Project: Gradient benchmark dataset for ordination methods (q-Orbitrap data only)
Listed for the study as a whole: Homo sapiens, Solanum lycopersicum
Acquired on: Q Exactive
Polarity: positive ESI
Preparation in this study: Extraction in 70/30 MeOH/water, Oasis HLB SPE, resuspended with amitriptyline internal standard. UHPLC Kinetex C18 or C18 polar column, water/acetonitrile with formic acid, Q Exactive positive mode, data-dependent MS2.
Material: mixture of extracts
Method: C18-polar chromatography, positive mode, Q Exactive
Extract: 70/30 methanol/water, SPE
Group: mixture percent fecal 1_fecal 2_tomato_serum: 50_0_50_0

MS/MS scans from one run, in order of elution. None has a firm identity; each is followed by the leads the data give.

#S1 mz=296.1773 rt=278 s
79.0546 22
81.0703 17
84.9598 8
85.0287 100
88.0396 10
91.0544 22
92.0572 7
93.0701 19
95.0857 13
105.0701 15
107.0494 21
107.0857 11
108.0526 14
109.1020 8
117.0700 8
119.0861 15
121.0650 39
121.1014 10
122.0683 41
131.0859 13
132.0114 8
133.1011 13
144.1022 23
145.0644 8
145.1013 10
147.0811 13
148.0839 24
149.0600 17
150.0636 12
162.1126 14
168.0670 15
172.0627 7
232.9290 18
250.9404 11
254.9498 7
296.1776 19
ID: Fragments with one fitting formula: 145.1013 C11H13+, 133.1011 C10H13+, 131.0859 C10H11+, 121.0650 C8H9O+, 119.0861 C9H11+, 117.0700 C9H9+, 107.0857 C8H11+, 107.0494 C7H7O+, 105.0701 C8H9+, 95.0857 C7H11+, 93.0701 C7H9+, 91.0544 C7H7+, 88.0396 C3H6NO2+, 85.0287 C4H5O2+, 81.0703 C6H9+, 79.0546 C6H7+. Possible markers: 91.0544 (benzyl or tropylium). Formula: undetermined. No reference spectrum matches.

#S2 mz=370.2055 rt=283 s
79.0545 5 C6H7+
80.0500 4 C5H6N+
81.0700 17 C6H9+
86.0060 23 C3H4NS+
91.0545 9 C7H7+
93.0699 7 C7H9+
95.0856 9 C7H11+
105.0698 12 C8H9+
109.1007 6 C8H13+
116.0708 22 C5H10NO2+
118.1208 4
119.0856 13 C9H11+
132.0116 73 C4H6NO2S+
133.1015 7 C10H13+
189.1626 4
206.2649 5
218.8805 5
221.1361 6
250.0845 5
264.1781 16 C16H26NS+
310.1852 33
324.2003 25 C18H30NO2S+ (CH2O2 lost)
331.3621 5
370.2054 100 precursor
ID: C19H32NO4S+; most likely C19H31NO4S as [M+H]+. No structure assigned. Likely class: Carboxylic acids and derivatives.

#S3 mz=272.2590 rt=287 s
70.0655 3
71.0860 2
84.9599 4
86.0602 12 C4H8NO+
100.0758 24 C5H10NO+
192.9108 4
195.1385 4
248.9005 3
254.2481 100 C16H32NO+ (H2O lost)
255.1583 4
272.2587 36 precursor
ID: C16H34NO2+; most likely C16H33NO2 as [M+H]+. No structure assigned.
Possible structures for C16H33NO2 [M+H]+ (probability): CCCCCCCCCCCCN1CCOC(O)C1 (in silico) 0.11; none of these 0.89

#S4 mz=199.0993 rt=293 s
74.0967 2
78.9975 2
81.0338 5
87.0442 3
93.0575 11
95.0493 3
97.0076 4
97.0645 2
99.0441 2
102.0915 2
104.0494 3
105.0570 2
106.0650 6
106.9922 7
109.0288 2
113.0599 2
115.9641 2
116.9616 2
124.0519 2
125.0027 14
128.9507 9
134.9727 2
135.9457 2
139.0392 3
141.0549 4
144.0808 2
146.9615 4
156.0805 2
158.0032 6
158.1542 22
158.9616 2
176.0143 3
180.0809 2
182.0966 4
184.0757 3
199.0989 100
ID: Fragments with one fitting formula: 156.0805 C11H10N+, 144.0808 C10H10N+, 106.0650 C7H8N+, 104.0494 C7H6N+. Formula: undetermined. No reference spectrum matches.

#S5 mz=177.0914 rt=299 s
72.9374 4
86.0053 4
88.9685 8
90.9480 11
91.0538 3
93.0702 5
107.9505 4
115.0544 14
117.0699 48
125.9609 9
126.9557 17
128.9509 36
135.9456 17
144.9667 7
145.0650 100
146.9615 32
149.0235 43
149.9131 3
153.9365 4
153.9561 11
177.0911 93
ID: Best ion formula, uncertain: C11H13O2+. The call may need more than this one scan.

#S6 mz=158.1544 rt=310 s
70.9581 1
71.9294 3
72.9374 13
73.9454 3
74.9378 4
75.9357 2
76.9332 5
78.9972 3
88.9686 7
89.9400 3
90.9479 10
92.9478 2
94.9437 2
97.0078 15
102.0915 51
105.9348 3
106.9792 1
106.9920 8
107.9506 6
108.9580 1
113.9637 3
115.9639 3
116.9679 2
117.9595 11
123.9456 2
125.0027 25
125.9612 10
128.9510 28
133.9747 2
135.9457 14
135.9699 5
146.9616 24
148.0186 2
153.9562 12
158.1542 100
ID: Best ion formula, uncertain: C9H20NO+. Much of the strong signal is not assigned to this ion.

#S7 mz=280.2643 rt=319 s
79.0546 10 C6H7+
81.0702 18 C6H9+
82.0652 6 C5H8N+
83.0857 6 C6H11+
84.9599 5
86.0599 5 C4H8NO+
93.0700 7 C7H9+
95.0858 15 C7H11+
105.0700 5 C8H9+
108.0442 3
109.1010 5 C8H13+
119.0851 4 C9H11+
120.0064 4
136.0395 19
192.9107 4
250.2529 5 C17H32N+ (CH2O lost)
262.1437 11
262.2546 4
280.2637 100 precursor
ID: Best ion formula, uncertain: C18H34NO+.

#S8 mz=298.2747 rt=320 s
79.0545 10 C6H7+
80.0501 4
81.0701 18 C6H9+
82.0654 8 C5H8N+
83.0486 5 C5H7O+
91.0545 5 C7H7+
93.0700 4 C7H9+
95.0855 23 C7H11+
97.1017 4 C7H13+
105.0704 5 C8H9+
107.0853 8 C8H11+
133.0649 53
134.0682 63
165.9930 4
191.2292 4
204.9357 5
250.2540 10 C17H32N+ (CH4O2 lost)
262.2523 5 C18H32N+ (2 H2O lost)
280.2633 100 C18H34NO+ (H2O lost)
284.7690 5
ID: C18H36NO2+; most likely C18H35NO2 as [M+H]+. No structure assigned.

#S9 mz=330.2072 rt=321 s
84.0808 4 C5H10N+
84.9600 2
86.0967 16 C5H12N+
111.9483 2
112.0757 8 C6H10NO+
117.0711 2
123.0440 20 C7H7O2+
131.0493 2 C9H7O+
149.0601 5 C9H9O2+
163.0391 3 C9H7O3+
163.0757 3 C10H11O2+
183.0802 5 C13H11O+
208.1702 2 C13H22NO+
237.9086 5
265.9036 3
280.9223 3
330.2069 100 precursor
ID: C20H28NO3+; most likely C20H27NO3 as [M+H]+. No structure assigned.
Possible structures for C20H27NO3 [M+H]+ (probability): O=C(C=CC=CCCCCc1ccc(O)c(O)c1)N1CCCCC1 (in silico) 0.18; none of these 0.82

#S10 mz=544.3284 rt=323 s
81.0701 16 C6H9+
86.0962 7 C5H12N+
95.0859 10 C7H11+
105.0702 8 C8H9+
107.0859 9 C8H11+
109.1014 12 C8H13+
119.0855 18 C9H11+
121.1015 12
130.8890 7
133.1013 13 C10H13+
135.1171 11 C10H15+
136.0397 21 C7H6NO2+
145.1012 18 C11H13+
147.1175 8 C11H15+
152.0349 6 C7H6NO3+
154.0504 12 C7H8NO3+
157.1013 16 C12H13+
159.1169 20 C12H15+
169.1011 6 C13H13+
183.1168 10 C14H15+
185.1332 8 C14H17+
199.1485 18 C15H19+
201.1651 7
209.1329 27 C16H17+
213.1635 14 C16H21+
218.0824 10
227.1436 18 C16H19O+
227.1797 10 C17H23+
236.0920 20 C12H14NO4+
241.1956 9 C18H25+
295.2467 9
319.2419 32 C24H31+
337.2529 64 C24H33O+
490.2962 100 C31H40NO4+ (3 H2O lost)
516.3604 7
522.1635 7
ID: C31H46NO7+; most likely C31H45NO7 as [M+H]+. No structure assigned. Likely class: Steroids and steroid derivatives.
Possible structures for C31H45NO7 [M+H]+ (probability): CC(CCC(=O)Nc1ccc(O)c(C(=O)O)c1)C1CCC2C3C(O)CC4CC(O)CCC4(C)C3CC(O)C12C (in silico) 0.17; none of these 0.83

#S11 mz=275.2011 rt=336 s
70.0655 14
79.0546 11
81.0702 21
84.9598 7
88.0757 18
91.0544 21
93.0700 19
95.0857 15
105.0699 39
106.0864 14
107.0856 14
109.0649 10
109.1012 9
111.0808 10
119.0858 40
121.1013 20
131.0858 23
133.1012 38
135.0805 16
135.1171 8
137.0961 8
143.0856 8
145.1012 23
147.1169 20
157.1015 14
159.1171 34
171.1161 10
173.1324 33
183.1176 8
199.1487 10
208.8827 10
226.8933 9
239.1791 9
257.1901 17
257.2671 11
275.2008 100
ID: Neutral losses: H2O to 257.1901, 2 H2O to 239.1791. Fragments with one fitting formula: 173.1324 C13H17+, 159.1171 C12H15+, 157.1015 C12H13+, 147.1169 C11H15+, 145.1012 C11H13+, 143.0856 C11H11+, 137.0961 C9H13O+, 135.1171 C10H15+, 135.0805 C9H11O+, 133.1012 C10H13+, 131.0858 C10H11+, 119.0858 C9H11+, 111.0808 C7H11O+, 109.1012 C8H13+, 109.0649 C7H9O+, 107.0856 C8H11+, 105.0699 C8H9+, 95.0857 C7H11+, 93.0700 C7H9+, 91.0544 C7H7+, 81.0702 C6H9+, 79.0546 C6H7+, 70.0655 C4H8N+. Possible markers: 91.0544 (benzyl or tropylium), 70.0655 (proline immonium). Formula: undetermined. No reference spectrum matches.

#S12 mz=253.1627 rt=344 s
79.0544 2
81.0702 6 C6H9+
84.9602 1
91.0542 2
93.0699 4 C7H9+
93.9392 1
95.0856 8 C7H11+
105.0700 18 C8H9+
107.0856 5 C8H11+
109.1012 3 C8H13+
119.0857 64 C9H11+
121.1012 4
123.1178 2
133.1011 5 C10H13+
135.1172 2
137.1321 2
147.1172 7 C11H15+
161.1335 3 C12H17+ (C3H8OS lost)
177.1646 3 C13H21+ (C2H4OS lost)
184.8885 1
203.1801 8 C15H23+ (H2OS lost)
214.8361 1
253.1624 100 precursor
ID: Best ion formula, uncertain: C15H25OS+.

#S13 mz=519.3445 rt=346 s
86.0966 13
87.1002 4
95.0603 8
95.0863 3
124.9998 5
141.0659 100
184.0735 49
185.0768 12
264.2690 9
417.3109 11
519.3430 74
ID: Fragments with one fitting formula: 141.0659 C6H9N2O2+, 95.0603 C5H7N2+, 86.0966 C5H12N+. Formula candidates: C29H47N2O6+ (score 0.20, explains 85%). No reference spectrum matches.

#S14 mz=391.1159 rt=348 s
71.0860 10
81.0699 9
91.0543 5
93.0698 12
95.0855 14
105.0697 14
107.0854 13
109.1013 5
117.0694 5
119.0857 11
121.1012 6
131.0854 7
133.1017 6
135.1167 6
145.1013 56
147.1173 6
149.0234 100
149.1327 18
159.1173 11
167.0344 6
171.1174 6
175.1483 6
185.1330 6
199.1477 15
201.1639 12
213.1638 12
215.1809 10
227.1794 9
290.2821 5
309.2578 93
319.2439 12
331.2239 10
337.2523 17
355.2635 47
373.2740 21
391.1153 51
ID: Best ion formula, uncertain: C21H20NaO6+.

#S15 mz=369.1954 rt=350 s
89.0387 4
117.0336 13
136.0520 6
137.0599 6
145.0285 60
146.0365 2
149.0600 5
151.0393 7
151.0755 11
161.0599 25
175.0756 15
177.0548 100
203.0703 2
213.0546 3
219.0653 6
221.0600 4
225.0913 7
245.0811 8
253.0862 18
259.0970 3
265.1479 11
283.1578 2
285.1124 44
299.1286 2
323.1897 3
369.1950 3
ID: Fragments with one fitting formula: 151.0755 C9H11O2+, 137.0599 C8H9O2+. Formula candidates: C19H30ClN2O3+ (score 0.10, explains 93%). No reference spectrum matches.

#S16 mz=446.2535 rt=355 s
81.0701 6 C6H9+
95.0856 5 C7H11+
105.0701 5 C8H9+
107.0857 19 C8H11+
109.0649 9 C7H9O+
110.0683 4
115.0758 3
119.0857 100 C9H11+
121.0650 6 C8H9O+
125.0964 7 C8H13O+
129.0547 3
131.0853 3
133.0653 3
135.0805 27 C9H11O+
145.1016 4 C11H13+
149.0963 3
157.1019 3
165.1275 4 C11H17O+
169.1006 3
173.0963 5 C12H13O+
175.1121 3
183.1382 3
185.1328 3
227.1437 4
228.1468 3
266.1617 3
281.1388 4
302.1837 3
331.2278 3
332.2309 5
392.2663 5
409.2734 5
410.2783 19
415.2137 3
427.2831 7
428.2876 32
ID: C25H36NO6+; most likely C25H32O6 as [M+NH4]+. No structure assigned. A better scan would help confirm this.
Possible structures for C25H32O6 [M+NH4]+ (probability): Cc1ccc(C2OC(C(O)CO)C3OC(c4ccc(C)c(C)c4)OC(C)C3O2)cc1C 0.11; Cc1ccc(C2OC3COC(c4ccc(C(C)C)cc4)OC3C(C(O)CO)O2)cc1C 0.07; Cc1ccc(C2OCC3OC(c4ccc(C(C)C)cc4)OC(C(O)CO)C3O2)cc1C 0.04; none of these 0.78
